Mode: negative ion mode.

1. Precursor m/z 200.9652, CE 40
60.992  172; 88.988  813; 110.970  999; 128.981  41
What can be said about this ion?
Reads as inorganic or metal-containing ion. Confidence 0.80. Observed at 52 s.

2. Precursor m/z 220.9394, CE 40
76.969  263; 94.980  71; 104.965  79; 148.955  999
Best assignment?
Reads as inorganic or metal-containing ion. Confidence 0.80. Observed at 53 s.

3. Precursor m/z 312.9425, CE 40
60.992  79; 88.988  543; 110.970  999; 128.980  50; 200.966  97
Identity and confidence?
Reads as inorganic or metal-containing ion. Confidence 0.80. Observed at 53 s.

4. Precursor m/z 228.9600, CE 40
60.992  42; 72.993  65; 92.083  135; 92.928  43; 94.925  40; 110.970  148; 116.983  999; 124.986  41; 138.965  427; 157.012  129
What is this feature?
Reads as inorganic or metal-containing ion. Confidence 0.80. Observed at 53 s.

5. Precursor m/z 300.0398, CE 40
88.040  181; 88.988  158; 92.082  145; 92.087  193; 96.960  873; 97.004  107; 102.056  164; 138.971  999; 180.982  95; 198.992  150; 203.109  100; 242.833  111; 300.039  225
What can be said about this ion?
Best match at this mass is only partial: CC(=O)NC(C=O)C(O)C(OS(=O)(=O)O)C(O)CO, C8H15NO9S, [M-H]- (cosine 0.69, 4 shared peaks). No confident formula. Mass differences fit C8H13NO5 to 96.960. Observed at 53 s.

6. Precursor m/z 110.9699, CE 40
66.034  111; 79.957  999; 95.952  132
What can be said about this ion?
Reads as inorganic or metal-containing ion. Confidence 0.80. Observed at 54 s.

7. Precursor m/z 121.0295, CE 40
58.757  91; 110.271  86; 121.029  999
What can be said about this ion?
Composition C7H5O2-; not identified further. May be an in-source fragment. Observed at 55 s.

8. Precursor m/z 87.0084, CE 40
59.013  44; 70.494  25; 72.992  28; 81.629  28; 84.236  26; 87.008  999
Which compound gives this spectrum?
Ion C3H3O3-, likely [M-H]- of C3H4O3; structure open. Observed at 57 s.

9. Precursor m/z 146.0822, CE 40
59.013  999 C2H3O2- (loss of C4H9NO); 74.961  114; 88.988  104; 146.083  103 C6H12NO3- (precursor)
What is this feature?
Ion C6H12NO3-, likely [M-H]- of C6H13NO3; structure open. Confidence 0.71. Observed at 58 s.

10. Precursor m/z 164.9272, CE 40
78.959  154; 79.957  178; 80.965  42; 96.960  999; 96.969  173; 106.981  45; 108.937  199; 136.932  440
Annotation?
Reads as inorganic or metal-containing ion. Confidence 0.80. Observed at 60 s.

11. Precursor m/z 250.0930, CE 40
60.992  165 CHO3-; 88.988  999 C2HO4-
What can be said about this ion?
Ion formula probably C9H16NO7-. This scan alone may not settle the call. Confidence 0.88. Observed at 60 s.
Candidates, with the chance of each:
  Muramic acid, CC(OC1C(N)C(O)OC(CO)C1O)C(=O)O as [M-H]-: 0.27
  2-(Acetylamino)-2,6-Dideoxy-Alpha-Galactopyranose, CC(=O)NC1C(O)OC(C)C(O)C1O as [M+HCOO]-: 0.03
  not listed: 0.70

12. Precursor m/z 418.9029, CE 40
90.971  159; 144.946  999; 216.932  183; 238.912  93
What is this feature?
Reads as inorganic or metal-containing ion. Confidence 0.80. Observed at 61 s.

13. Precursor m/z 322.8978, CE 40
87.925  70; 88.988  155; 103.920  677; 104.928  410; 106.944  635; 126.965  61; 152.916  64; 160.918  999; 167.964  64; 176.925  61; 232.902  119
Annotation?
Reads as inorganic or metal-containing ion. Confidence 0.80. Observed at 61 s.

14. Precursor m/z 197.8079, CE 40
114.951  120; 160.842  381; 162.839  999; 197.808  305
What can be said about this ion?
Reads as inorganic or metal-containing ion. Confidence 0.80. Observed at 61 s.

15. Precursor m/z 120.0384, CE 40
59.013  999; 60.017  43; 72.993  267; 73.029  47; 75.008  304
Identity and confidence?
Tentatively 4-Deoxythreonic acid, CC(O)C(O)C(=O)O or a related isomer (C4H8O4, [M-H]-). The selected precursor is its M+1 isotope peak. Confidence 0.65. Observed at 62 s.

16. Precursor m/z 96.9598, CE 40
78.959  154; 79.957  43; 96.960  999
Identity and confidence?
Composition HO4S-; not identified further. May be an in-source fragment. Observed at 62 s.

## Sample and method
Source: Canis lupus familiaris
Acquired on: Thermo Q Exactive Orbitrap
Preparation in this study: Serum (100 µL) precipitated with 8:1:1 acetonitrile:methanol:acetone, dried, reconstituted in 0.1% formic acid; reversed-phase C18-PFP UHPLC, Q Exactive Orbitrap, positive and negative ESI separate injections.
Material: serum
Sample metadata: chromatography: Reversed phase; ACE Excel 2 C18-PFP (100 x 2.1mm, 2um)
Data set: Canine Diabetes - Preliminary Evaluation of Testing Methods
